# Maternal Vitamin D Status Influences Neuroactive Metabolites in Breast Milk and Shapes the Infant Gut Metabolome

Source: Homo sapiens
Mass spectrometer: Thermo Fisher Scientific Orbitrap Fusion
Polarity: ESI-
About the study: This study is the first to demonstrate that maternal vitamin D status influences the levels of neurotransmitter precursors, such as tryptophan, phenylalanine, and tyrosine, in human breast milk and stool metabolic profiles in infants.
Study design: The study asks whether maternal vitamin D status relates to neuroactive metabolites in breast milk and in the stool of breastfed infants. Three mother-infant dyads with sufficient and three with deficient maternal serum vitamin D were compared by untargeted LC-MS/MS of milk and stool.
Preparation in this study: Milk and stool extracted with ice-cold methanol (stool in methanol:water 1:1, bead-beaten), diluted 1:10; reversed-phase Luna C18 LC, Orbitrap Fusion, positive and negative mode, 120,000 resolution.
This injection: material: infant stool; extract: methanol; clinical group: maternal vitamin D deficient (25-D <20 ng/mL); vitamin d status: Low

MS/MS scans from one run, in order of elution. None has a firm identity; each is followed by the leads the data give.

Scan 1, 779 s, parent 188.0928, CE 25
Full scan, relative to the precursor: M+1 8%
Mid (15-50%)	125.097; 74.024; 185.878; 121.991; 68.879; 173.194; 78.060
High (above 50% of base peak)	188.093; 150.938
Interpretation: Best ion formula, uncertain: C8H14NO4-.

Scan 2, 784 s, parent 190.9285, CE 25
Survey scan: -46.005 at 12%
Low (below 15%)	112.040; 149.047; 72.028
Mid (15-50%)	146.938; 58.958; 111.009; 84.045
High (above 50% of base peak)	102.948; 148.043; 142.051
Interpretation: Precursor loses CO2 to 146.938.

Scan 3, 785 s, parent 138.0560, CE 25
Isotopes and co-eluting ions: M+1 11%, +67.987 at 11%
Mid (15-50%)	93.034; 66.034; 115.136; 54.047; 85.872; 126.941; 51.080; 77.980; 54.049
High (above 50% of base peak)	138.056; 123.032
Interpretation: Likely formula C7H9NO2 ([M-H]-, ion C7H8NO2-). (p = 0.80).
Annotated peaks: 66.034 = C4H4N- (C3H4O2 lost); 93.034 = C6H5O- (CH3NO lost); 123.032 = C6H5NO2-•; 138.056 = C7H8NO2- precursor

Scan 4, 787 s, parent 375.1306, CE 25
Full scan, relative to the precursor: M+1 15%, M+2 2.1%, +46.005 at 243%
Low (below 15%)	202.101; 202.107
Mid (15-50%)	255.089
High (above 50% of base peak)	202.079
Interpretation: Tentatively Riboflavin, Cc1cc2nc3c(=O)[nH]c(=O)nc-3n(CC(O)C(O)C(O)CO)c2cc1C (C17H20N4O6, [M-H]-). Class: Pteridines and derivatives. Another ion of the same compound would help confirm this. (p = 0.64).
Annotated peaks: 255.089 = C13H11N4O2- (C4H8O4 lost)

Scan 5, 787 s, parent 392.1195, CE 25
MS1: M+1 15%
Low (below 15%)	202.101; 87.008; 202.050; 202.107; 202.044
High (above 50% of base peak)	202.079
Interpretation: Ranked ion formulas (unconfirmed): C16H21ClF2N3O4- (88% of fragment height). Top candidate: [M-H]- of C16H22ClF2N3O4. Assuming C16H21ClF2N3O4-: peaks explained: 202.050 C11H8NO3-, 87.008 C3H3O3-.

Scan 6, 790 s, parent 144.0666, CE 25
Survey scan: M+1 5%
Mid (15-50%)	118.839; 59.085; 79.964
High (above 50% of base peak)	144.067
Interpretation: The ion is C6H10NO3-.

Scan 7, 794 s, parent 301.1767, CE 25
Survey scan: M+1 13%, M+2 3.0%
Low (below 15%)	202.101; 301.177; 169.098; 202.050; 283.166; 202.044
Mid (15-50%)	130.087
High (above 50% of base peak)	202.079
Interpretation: No annotation.

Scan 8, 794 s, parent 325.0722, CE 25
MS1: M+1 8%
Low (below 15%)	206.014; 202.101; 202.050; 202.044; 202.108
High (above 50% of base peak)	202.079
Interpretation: Ranked ion formulas (unconfirmed): C18H13O6- (35% of fragment height).

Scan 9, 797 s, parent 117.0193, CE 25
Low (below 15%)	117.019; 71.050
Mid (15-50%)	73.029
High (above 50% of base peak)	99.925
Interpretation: Likely formula C4H6O4 ([M-H]-, ion C4H5O4-). The spectrum may be mixed.

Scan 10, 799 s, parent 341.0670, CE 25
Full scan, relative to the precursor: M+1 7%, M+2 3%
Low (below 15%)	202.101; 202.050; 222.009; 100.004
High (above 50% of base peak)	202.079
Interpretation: Ranked ion formulas (unconfirmed): C18H13O7- (39% of fragment height); C10H19N2O7P2- (52% of fragment height). Top candidate: [M-H]- of C18H14O7.

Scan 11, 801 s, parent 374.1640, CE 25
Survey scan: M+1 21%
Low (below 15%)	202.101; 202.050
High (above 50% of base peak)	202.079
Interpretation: No annotation.

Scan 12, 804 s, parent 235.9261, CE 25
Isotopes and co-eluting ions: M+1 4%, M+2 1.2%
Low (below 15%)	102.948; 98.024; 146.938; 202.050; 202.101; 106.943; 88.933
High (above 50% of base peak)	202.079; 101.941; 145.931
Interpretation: Likely inorganic or metal-containing ion. (p = 0.80)

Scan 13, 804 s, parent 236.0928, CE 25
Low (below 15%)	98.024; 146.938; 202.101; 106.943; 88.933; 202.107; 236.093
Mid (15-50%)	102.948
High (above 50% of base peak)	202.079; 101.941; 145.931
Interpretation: Best ion formula, uncertain: C12H14NO4-. Much of the strong signal is not assigned to this ion. The spectrum may be mixed.

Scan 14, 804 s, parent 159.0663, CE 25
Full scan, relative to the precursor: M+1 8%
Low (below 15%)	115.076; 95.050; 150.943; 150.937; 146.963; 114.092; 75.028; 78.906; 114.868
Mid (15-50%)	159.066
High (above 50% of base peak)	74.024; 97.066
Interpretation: Likely formula C7H12O4 ([M-H]-, ion C7H11O4-).

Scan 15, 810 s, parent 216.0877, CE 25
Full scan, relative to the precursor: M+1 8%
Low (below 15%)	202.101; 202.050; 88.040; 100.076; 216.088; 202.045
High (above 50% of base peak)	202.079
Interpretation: The ion is C9H14NO5-. Much of the strong signal is not assigned to this ion.

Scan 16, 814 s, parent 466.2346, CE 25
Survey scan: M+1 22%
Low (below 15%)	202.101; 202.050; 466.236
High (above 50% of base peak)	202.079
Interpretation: Likely formula C26H33N3O5 ([M-H]-, ion C26H32N3O5-). This scan alone may not settle the call. (p = 0.88).
Annotated peaks: 202.050 = C11H8NO3-; 466.236 = C26H32N3O5- precursor
